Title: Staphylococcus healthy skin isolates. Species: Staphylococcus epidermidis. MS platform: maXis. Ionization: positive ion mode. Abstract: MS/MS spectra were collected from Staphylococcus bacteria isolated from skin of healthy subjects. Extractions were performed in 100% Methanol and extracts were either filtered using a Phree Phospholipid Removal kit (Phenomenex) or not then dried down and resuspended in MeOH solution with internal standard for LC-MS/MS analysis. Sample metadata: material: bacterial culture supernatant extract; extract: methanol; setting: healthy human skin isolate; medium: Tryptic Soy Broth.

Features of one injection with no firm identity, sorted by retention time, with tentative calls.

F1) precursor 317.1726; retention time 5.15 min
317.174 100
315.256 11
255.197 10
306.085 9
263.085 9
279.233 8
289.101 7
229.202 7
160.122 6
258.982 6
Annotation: Tentative composition C17H26NaO4+. Another ion of the same compound would help confirm this.

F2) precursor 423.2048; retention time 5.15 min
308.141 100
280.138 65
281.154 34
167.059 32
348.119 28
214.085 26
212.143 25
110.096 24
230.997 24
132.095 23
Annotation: Likely formula C23H26N4O4 ([M+H]+, ion C23H27N4O4+). Class: Carboxylic acids and derivatives. This scan alone may not settle the call. (p = 0.87).
Structure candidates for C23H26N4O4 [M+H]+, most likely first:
CCC(C)C(NC(=O)c1cc2c(cn1)[nH]c1ccccc12)C(=O)N1CCCC1C(=O)O: 15%
CC(C)CC(NC(=O)c1cc2c(cn1)[nH]c1ccccc12)C(=O)N1CCCC1C(=O)O: 12%
something else: 73%
Annotated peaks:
110.096 C7H12N+
167.059 C11H7N2+
212.143 C15H18N+
214.085 C13H12NO2+
281.154 C19H21O2+ (C4H6N4O2 lost)
308.141 C18H18N3O2+ (C5H9NO2 lost)
348.119 C21H18NO4+ (C2H9N3 lost)

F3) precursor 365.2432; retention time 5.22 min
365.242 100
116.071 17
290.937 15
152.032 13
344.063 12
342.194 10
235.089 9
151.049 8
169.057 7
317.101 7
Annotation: The ion is C18H34N2NaO4+. Another ion of the same compound would help confirm this.

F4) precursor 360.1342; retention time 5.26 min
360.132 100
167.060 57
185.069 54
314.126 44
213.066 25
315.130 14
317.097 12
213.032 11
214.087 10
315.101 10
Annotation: Likely O=C(NC(Cc1ccccc1)C(=O)O)c1nccc2c1[nH]c1ccccc12 (C21H17N3O3, [M+H]+). Class: Carboxylic acids and derivatives. (p = 0.70).
Structure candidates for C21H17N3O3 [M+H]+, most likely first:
O=C(NC(Cc1ccccc1)C(=O)O)c1nccc2c1[nH]c1ccccc12: 70%
O=C(NC(Cc1ccccc1)C(=O)O)c1cc2c(cn1)[nH]c1ccccc12: 6%
something else: 24%
Annotated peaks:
167.060 C11H7N2+ (piece *c1nccc2c1[nH]c1ccccc12)
185.069 C11H9N2O+ (C10H9NO2 lost)
213.066 C12H9N2O2+ (C9H9NO lost)
214.087 C13H12NO2+ (C8H6N2O lost)
314.126 C20H16N3O+ (CH2O2 lost)
360.132 C21H18N3O3+ precursor

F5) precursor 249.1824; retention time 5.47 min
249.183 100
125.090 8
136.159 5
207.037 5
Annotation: Tentative composition C14H26NaO2+. Another ion of the same compound would help confirm this.

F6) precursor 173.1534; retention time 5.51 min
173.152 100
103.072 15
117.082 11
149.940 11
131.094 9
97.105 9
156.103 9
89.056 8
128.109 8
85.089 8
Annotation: The ion is C10H21O2+. This scan alone may not settle the call.

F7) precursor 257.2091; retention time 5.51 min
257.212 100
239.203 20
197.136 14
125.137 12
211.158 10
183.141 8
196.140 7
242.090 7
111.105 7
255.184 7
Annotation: Tentative composition C15H29O3+. This scan alone may not settle the call.

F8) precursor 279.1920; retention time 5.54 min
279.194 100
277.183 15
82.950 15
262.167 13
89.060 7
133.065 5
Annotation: Tentative composition C15H28NaO3+. Another ion of the same compound would help confirm this.

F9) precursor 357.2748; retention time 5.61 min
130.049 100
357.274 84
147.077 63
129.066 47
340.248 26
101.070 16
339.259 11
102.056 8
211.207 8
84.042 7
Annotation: [M+H]+ of C19H36N2O4; a weak lead is Gln-C14:0, CCCCCCCCCCCCCC(=O)NC(CCC(N)=O)C(=O)O or something close to it. Class: Carboxylic acids and derivatives. (p = 0.67).
Structure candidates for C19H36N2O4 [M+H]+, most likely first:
Gln-C14:0, CCCCCCCCCCCCCC(=O)NC(CCC(N)=O)C(=O)O: 67%
something else: 33%
Annotated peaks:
101.070 C4H9N2O+
102.056 C4H8NO2+
129.066 C5H9N2O2+
130.049 C5H8NO3+
147.077 C5H11N2O3+
211.207 C14H27O+ (C5H10N2O3 lost)
340.248 C19H34NO4+ (NH3 lost)
357.274 C19H37N2O4+ precursor

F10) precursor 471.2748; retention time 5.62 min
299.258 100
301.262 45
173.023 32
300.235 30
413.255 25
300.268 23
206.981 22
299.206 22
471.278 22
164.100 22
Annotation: Tentative composition C21H44O9P+. This scan alone may not settle the call.

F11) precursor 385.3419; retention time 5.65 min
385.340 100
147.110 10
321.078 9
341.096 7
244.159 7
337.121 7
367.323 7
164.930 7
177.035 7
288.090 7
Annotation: The ion is C22H45N2O3+. This scan alone may not settle the call.

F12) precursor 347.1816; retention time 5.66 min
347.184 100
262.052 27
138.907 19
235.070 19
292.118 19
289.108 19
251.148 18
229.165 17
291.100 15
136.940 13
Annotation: The ion is C18H28NaO5+. Another ion of the same compound would help confirm this. Much of the strong signal is not assigned to this ion.

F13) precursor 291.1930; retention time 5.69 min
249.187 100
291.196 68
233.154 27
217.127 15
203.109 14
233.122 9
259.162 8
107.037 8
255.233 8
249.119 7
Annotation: The ion is C18H27O3+. This scan alone may not settle the call. (p = 0.91).
Structure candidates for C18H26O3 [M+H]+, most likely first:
Octinoxate, CCCCC(CC)COC(=O)C=Cc1ccc(OC)cc1: 12%
COc1cc(C)c(OC(C)=O)c2c1C(C)CCC2C(C)C: 3%
something else: 85%
Annotated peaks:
233.154 C15H21O2+ (C3H6O lost)
249.187 C16H25O2+ (C2H2O lost)
291.196 C18H27O3+ precursor

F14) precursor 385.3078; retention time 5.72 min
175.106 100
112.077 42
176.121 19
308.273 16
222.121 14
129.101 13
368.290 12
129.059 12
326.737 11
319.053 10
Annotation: Tentative composition C21H41N2O4+. This scan alone may not settle the call. (p = 0.77).
Annotated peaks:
112.077 C6H10NO+
129.101 C6H13N2O+
175.106 C7H15N2O3+

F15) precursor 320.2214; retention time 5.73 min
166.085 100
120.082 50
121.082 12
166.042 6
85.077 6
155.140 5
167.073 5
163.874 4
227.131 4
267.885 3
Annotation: Likely Phe-C10:0, CCCCCCCCCC(=O)NC(Cc1ccccc1)C(=O)O (C19H29NO3, [M+H]+). Class: Carboxylic acids and derivatives. (p = 0.76).
Structure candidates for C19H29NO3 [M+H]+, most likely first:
Phe-C10:0, CCCCCCCCCC(=O)NC(Cc1ccccc1)C(=O)O: 76%
something else: 24%
Annotated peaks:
120.082 C8H10N+ phenylalanine immonium
166.085 C9H12NO2+ (piece *NC(Cc1ccccc1)C(=O)O)

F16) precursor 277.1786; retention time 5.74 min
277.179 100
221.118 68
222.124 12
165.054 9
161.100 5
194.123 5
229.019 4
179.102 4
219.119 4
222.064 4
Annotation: Tentative composition C17H25O3+. This scan alone may not settle the call. (p = 0.81).
Annotated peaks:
165.054 C9H9O3+ (C8H16 lost)
221.118 C13H17O3+ (C4H8 lost)
277.179 C17H25O3+ precursor

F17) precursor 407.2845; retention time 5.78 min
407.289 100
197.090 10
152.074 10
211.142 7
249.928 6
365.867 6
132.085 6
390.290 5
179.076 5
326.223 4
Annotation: Tentative composition C21H40N2NaO4+. Another ion of the same compound would help confirm this.

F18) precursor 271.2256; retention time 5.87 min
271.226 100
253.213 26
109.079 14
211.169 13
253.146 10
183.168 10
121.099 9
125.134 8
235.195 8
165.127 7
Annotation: Tentative composition C16H31O3+.

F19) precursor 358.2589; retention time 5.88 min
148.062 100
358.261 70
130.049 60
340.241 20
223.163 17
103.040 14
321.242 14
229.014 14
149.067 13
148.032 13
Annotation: The ion is C19H36NO5+. Much of the strong signal is not assigned to this ion.

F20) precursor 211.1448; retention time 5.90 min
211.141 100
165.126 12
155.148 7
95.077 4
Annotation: Tentative composition C11H19N2O2+. This scan alone may not settle the call.

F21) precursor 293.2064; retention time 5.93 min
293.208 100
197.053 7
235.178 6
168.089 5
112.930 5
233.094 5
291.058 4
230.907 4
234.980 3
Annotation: Tentative composition C16H30NaO3+. Another ion of the same compound would help confirm this.

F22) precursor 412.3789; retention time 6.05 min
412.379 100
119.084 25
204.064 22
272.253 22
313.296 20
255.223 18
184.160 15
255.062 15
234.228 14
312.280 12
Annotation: The ion is C25H50NO3+. This scan alone may not settle the call.

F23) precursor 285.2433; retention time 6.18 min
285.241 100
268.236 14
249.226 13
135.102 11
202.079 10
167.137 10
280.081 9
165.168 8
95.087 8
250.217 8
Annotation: Tentative composition C17H33O3+. This scan alone may not settle the call.

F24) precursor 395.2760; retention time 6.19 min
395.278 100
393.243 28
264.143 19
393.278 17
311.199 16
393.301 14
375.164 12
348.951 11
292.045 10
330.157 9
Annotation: Tentative composition C21H40NaO5+. Another ion of the same compound would help confirm this.

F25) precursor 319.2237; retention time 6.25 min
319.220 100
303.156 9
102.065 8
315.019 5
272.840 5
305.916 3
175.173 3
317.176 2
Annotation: Tentative composition C18H32NaO3+. Another ion of the same compound would help confirm this.

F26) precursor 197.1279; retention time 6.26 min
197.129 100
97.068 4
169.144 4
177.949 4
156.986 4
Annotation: Tentative composition C10H17N2O2+. This scan alone may not settle the call.

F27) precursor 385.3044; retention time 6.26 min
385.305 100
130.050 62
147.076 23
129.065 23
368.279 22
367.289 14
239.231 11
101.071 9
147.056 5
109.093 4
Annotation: Likely Gln-C16:0, CCCCCCCCCCCCCCCC(=O)NC(CCC(N)=O)C(=O)O or a close isomer (C21H40N2O4, [M+H]+). Class: Carboxylic acids and derivatives. (p = 0.74).
Structure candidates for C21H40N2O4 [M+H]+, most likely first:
Gln-C16:0, CCCCCCCCCCCCCCCC(=O)NC(CCC(N)=O)C(=O)O: 43%
something else: 57%
Annotated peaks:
101.071 C4H9N2O+
129.065 C5H9N2O2+
130.050 C5H8NO3+
147.056 C8H7N2O+
147.076 C5H11N2O3+
368.279 C21H38NO4+ (NH3 lost)
385.305 C21H41N2O4+ precursor

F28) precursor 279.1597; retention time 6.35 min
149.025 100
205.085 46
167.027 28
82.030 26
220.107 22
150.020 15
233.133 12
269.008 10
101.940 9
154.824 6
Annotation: Tentative composition C16H23O4+. Much of the strong signal is not assigned to this ion.

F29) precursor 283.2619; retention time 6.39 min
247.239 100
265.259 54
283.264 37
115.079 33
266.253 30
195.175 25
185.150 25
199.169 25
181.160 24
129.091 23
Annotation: The ion is C18H35O2+. Much of the strong signal is not assigned to this ion.

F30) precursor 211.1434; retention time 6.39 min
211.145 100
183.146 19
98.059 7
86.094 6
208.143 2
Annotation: Likely formula C11H18N2O2 ([M+H]+, ion C11H19N2O2+).
